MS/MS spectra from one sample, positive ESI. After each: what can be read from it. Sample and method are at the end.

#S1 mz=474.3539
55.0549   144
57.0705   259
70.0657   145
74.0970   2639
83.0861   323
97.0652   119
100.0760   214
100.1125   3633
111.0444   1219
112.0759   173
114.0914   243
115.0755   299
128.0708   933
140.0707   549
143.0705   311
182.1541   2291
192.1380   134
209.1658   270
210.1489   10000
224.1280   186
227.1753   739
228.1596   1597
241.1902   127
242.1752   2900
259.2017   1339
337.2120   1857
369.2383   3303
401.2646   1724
Tentative composition C24H48N3O6+. A better scan would help confirm this. (p = 0.69). Eluted at 5.7 min.
Assigned peaks: 259.2017 = C13H27N2O3+; 242.1752 = C13H24NO3+; 228.1596 = C12H22NO3+; 227.1753 = C12H23N2O2+; 210.1489 = C12H20NO2+; 182.1541 = C11H20NO+; 140.0707 = C7H10NO2+; 128.0708 = C6H10NO2+; 111.0444 = C6H7O2+; 100.1125 = C6H14N+; 74.0970 = C4H12N+

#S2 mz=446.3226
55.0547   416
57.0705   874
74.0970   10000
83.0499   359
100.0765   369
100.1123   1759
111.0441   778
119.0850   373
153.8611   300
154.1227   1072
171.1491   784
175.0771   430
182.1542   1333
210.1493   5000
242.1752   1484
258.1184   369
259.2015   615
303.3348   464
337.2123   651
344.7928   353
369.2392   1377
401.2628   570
C22H44N3O6+; most likely C22H40N2O6 as [M+NH4]+. No structure assigned. Class: Fatty Acyls. A better scan would help confirm this. (p = 0.72). Eluted at 5.7 min.
Assigned peaks: 369.2392 = C19H33N2O5+; 259.2015 = C13H27N2O3+; 242.1752 = C13H24NO3+; 210.1493 = C12H20NO2+; 182.1542 = C11H20NO+; 171.1491 = C9H19N2O+; 154.1227 = C9H16NO+; 111.0441 = C6H7O2+; 100.1123 = C6H14N+; 74.0970 = C4H12N+; 57.0705 = C4H9+; 55.0547 = C4H7+

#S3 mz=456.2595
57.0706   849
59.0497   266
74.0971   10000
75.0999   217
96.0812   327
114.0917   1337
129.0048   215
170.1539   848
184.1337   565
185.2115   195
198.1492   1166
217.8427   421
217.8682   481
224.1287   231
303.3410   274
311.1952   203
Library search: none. Tentative formulas, best first: C23H38NO8+ (score 0.75, explains 62%). If C23H38NO8+: main product ions: 198.1492 C11H20NO2+, 184.1337 C10H18NO2+, 170.1539 C10H20NO+, 57.0706 C4H9+. Eluted at 5.8 min.

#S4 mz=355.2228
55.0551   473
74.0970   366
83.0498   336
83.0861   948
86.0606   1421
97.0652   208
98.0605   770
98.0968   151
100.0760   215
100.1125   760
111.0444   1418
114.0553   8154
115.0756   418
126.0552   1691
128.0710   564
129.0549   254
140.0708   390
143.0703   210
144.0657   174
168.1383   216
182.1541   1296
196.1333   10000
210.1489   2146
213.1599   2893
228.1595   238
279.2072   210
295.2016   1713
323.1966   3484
C18H31N2O5+; most likely C18H30N2O5 as [M+H]+. No structure assigned. (p = 0.77). Eluted at 5.8 min.
Assigned peaks: 213.1599 = C11H21N2O2+; 210.1489 = C12H20NO2+; 196.1333 = C11H18NO2+; 182.1541 = C11H20NO+; 128.0710 = C6H10NO2+; 126.0552 = C6H8NO2+; 115.0756 = C6H11O2+; 114.0553 = C5H8NO2+; 111.0444 = C6H7O2+; 100.1125 = C6H14N+; 98.0605 = C5H8NO+; 86.0606 = C4H8NO+; 83.0861 = C6H11+; 55.0551 = C4H7+

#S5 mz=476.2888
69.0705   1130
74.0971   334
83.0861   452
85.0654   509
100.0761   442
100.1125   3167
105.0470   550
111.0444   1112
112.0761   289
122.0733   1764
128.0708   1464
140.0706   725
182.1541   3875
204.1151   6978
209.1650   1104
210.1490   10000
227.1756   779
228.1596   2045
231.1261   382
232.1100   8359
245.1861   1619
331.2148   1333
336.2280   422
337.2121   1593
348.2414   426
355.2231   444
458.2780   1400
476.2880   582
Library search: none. Formula: undetermined. By mass alone: 140.0706 C7H10NO2+, 128.0708 C6H10NO2+, 111.0444 C6H7O2+, 100.1125 C6H14N+, 85.0654 C5H9O+, 69.0705 C5H9+. Eluted at 5.8 min.

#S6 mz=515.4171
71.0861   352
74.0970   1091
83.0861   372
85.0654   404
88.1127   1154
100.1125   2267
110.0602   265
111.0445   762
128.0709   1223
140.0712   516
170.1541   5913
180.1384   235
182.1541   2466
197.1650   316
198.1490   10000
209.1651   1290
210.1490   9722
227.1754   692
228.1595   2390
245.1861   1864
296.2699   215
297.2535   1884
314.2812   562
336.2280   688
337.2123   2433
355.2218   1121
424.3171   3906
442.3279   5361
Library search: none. Tentative formulas, best first: C27H55N4O5+ (score 0.28, explains 75%). By mass alone: 170.1541 C10H20NO+, 140.0712 C7H10NO2+, 128.0709 C6H10NO2+, 111.0445 C6H7O2+, 100.1125 C6H14N+, 88.1127 C5H14N+, 74.0970 C4H12N+. Eluted at 5.8 min.

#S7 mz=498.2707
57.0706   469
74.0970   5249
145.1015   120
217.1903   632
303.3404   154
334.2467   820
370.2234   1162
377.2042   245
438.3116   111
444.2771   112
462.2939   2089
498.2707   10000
Tentative composition C25H40NO9+. Another ion of the same compound would help confirm this. (p = 0.56). Eluted at 5.8 min.
Assigned peaks: 498.2707 = C25H40NO9+ precursor; 370.2234 = C19H32NO6+; 74.0970 = C4H12N+; 57.0706 = C4H9+

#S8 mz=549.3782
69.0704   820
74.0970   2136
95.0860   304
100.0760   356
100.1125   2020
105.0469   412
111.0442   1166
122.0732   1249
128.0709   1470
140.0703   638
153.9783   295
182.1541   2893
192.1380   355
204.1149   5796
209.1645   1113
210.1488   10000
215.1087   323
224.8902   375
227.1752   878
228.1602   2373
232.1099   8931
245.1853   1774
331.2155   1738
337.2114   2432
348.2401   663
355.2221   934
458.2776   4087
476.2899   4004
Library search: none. Formula: undetermined. By mass alone: 128.0709 C6H10NO2+, 111.0442 C6H7O2+, 100.1125 C6H14N+, 74.0970 C4H12N+, 69.0704 C5H9+. Eluted at 5.8 min.

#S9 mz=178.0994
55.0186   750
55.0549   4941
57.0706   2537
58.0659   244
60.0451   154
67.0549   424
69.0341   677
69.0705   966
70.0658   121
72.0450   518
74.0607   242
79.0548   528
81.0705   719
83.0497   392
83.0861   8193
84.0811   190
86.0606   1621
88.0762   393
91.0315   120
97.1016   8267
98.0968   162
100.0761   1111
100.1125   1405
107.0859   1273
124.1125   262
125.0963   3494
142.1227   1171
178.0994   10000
C8H17ClNO+; most likely C8H16ClNO as [M+H]+. No structure assigned. (p = 0.89). Eluted at 5.8 min.
Assigned peaks: 178.0994 = C8H17ClNO+ precursor; 142.1227 = C8H16NO+; 100.1125 = C6H14N+; 100.0761 = C5H10NO+; 97.1016 = C7H13+; 88.0762 = C4H10NO+; 86.0606 = C4H8NO+; 83.0861 = C6H11+; 83.0497 = C5H7O+; 81.0705 = C6H9+; 79.0548 = C6H7+; 72.0450 = C3H6NO+; 69.0705 = C5H9+; 69.0341 = C4H5O+; 67.0549 = C5H7+; 57.0706 = C4H9+; 55.0549 = C4H7+; 55.0186 = C3H3O+
Candidates for C8H16ClNO [M+H]+, with the chance of each: 8-chlorooctanamide, NC(=O)CCCCCCCCl 34%; 3-chlorooctanamide, CCCCCC(Cl)CC(N)=O 6%; not listed 60%

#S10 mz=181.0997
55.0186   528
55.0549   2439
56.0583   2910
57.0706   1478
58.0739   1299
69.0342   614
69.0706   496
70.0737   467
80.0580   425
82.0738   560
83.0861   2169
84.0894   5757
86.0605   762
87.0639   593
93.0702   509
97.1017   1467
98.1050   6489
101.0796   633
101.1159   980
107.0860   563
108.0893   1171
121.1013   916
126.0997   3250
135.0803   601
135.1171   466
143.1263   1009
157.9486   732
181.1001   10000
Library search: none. Formula: undetermined. By mass alone: 107.0860 C8H11+, 93.0702 C7H9+, 69.0706 C5H9+. Eluted at 5.8 min.

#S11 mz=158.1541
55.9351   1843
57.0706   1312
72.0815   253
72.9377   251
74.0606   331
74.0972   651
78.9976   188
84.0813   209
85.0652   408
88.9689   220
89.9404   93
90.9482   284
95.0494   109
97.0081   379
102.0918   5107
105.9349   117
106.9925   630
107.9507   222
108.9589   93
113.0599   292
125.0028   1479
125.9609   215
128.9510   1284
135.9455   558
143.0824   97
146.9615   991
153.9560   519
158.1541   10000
C9H20NO+; most likely C9H19NO as [M+H]+. No structure assigned. Eluted at 5.8 min.

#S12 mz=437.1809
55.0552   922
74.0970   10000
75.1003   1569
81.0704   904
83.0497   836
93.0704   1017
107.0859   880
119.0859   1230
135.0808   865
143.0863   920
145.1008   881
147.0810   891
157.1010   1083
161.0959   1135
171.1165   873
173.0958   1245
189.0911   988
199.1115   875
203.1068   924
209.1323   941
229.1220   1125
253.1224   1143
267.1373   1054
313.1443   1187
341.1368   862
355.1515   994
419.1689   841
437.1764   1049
Tentative composition C22H29O9+. Eluted at 5.8 min.

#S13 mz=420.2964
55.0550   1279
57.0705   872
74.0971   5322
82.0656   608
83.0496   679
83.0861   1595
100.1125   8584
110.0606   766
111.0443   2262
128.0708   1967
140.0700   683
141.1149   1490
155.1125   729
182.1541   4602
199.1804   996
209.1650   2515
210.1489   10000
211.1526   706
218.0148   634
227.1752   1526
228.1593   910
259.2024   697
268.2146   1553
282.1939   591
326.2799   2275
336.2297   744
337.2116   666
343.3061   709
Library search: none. Formula: undetermined. By mass alone: 128.0708 C6H10NO2+, 111.0443 C6H7O2+, 110.0606 C6H8NO+, 100.1125 C6H14N+, 83.0861 C6H11+, 83.0496 C5H7O+, 82.0656 C5H8N+, 74.0971 C4H12N+, 57.0705 C4H9+. Eluted at 5.9 min.

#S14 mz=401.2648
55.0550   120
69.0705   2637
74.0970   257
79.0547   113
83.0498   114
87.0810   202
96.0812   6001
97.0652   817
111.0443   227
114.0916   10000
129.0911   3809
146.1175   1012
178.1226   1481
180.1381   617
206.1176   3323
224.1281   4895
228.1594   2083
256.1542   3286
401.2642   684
[M+H]+ of C20H36N2O6; best candidate, uncertain: COC(=O)CCCCCNC(=O)CCCCC(=O)NCCCCCC(=O)OC. (p = 0.63). Eluted at 5.9 min.
Assigned peaks: 401.2642 = C20H37N2O6+ precursor; 256.1542 = C13H22NO4+; 228.1594 = C12H22NO3+; 224.1281 = C12H18NO3+; 206.1176 = C12H16NO2+; 180.1381 = C11H18NO+; 178.1226 = C11H16NO+; 146.1175 = C7H16NO2+; 129.0911 = C7H13O2+; 114.0916 = C6H12NO+; 97.0652 = C6H9O+; 96.0812 = C6H10N+; 69.0705 = C5H9+
Candidates for C20H36N2O6 [M+H]+, with the chance of each: COC(=O)CCCCCNC(=O)CCCCC(=O)NCCCCCC(=O)OC 63%; not listed 37%

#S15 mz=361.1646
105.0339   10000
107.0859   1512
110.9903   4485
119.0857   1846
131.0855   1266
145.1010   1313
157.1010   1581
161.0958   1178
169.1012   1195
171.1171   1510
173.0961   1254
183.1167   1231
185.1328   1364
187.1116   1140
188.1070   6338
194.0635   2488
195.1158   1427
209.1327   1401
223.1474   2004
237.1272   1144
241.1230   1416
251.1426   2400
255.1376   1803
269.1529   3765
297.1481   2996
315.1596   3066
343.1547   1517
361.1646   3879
C20H25O6+; most likely C20H24O6 as [M+H]+. No structure assigned. (p = 0.88). Eluted at 5.9 min.
Assigned peaks: 361.1646 = C20H25O6+ precursor; 343.1547 = C20H23O5+; 315.1596 = C19H23O4+; 241.1230 = C16H17O2+; 237.1272 = C17H17O+; 209.1327 = C16H17+; 187.1116 = C13H15O+; 185.1328 = C14H17+; 183.1167 = C14H15+; 173.0961 = C12H13O+; 171.1171 = C13H15+; 169.1012 = C13H13+; 161.0958 = C11H13O+; 157.1010 = C12H13+; 145.1010 = C11H13+; 131.0855 = C10H11+; 119.0857 = C9H11+; 107.0859 = C8H11+; 105.0339 = C7H5O+

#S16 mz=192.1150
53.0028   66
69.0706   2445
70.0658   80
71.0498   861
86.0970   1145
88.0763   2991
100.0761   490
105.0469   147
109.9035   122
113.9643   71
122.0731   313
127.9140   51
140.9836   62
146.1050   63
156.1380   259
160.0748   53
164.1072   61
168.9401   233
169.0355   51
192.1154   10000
C9H19ClNO+; most likely C9H18ClNO as [M+H]+. No structure assigned. (p = 0.88). Eluted at 5.9 min.
Assigned peaks: 192.1154 = C9H19ClNO+ precursor; 156.1380 = C9H18NO+; 122.0731 = C5H13ClN+; 105.0469 = C5H10Cl+; 100.0761 = C5H10NO+; 88.0763 = C4H10NO+; 86.0970 = C5H12N+; 71.0498 = C4H7O+; 69.0706 = C5H9+
Candidates for C9H18ClNO [M+H]+, with the chance of each: N-(5-chloropentyl)butanamide, CCCC(=O)NCCCCCCl (in silico) 12%; not listed 88%

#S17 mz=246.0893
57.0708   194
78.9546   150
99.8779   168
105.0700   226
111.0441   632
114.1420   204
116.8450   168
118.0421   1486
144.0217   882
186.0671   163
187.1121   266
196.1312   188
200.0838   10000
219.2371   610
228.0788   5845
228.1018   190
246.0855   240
Tentative composition C11H17ClNO3+. Another ion of the same compound would help confirm this. (p = 0.84). Eluted at 5.9 min.
Assigned peaks: 228.0788 = C11H15ClNO2+; 200.0838 = C10H15ClNO+; 144.0217 = C6H7ClNO+; 118.0421 = C5H9ClN+; 111.0441 = C6H7O2+

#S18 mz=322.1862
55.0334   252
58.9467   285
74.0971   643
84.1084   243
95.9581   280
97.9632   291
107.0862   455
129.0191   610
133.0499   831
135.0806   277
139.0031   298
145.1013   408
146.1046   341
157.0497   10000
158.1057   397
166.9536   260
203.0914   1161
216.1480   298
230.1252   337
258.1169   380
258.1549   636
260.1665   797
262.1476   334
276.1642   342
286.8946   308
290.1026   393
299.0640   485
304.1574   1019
C14H28NO7+; most likely C14H24O7 as [M+NH4]+. No structure assigned. (p = 0.75). Eluted at 6.0 min.
Assigned peaks: 203.0914 = C9H15O5+; 157.0497 = C7H9O4+; 145.1013 = C11H13+; 133.0499 = C5H9O4+; 129.0191 = C5H5O4+; 107.0862 = C8H11+
Candidates for C14H24O7 [M+NH4]+, with the chance of each: CCCCOC(=O)CC(O)(CC(=O)OCC)C(=O)OCC 8%; CCOC(=O)CC(O)(CC(=O)OC(C)(C)C)C(=O)OCC (in silico) 8%; triethyl 2-ethoxypropane-1,2,3-tricarboxylate, CCOC(=O)CC(CC(=O)OCC)(OCC)C(=O)OCC 3%; not listed 81%

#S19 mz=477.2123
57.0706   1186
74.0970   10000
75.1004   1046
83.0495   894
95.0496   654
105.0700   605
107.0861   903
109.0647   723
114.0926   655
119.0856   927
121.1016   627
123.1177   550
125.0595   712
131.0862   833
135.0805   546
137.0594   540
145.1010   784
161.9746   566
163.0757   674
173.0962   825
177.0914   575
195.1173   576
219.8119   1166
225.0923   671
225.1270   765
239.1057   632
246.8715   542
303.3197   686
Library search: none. Formula: undetermined. By mass alone: 173.0962 C12H13O+, 135.0805 C9H11O+, 131.0862 C10H11+, 123.1177 C9H15+, 121.1016 C9H13+, 119.0856 C9H11+, 107.0861 C8H11+, 105.0700 C8H9+, 95.0496 C6H7O+, 83.0495 C5H7O+, 74.0970 C4H12N+. Eluted at 6.0 min.

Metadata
Source given for the study: environmental samples
Mass spectrometer: Q Exactive HF
Preparation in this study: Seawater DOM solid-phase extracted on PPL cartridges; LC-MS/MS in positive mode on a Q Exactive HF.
This injection: setting: incubation experiment E1; extract: PPL solid-phase extraction; material: seawater dissolved organic matter; method: LC-MS/MS positive mode, Q Exactive HF
Study: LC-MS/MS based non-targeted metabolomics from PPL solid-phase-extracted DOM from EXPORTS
Keywords: DOM, LC-MS/MS
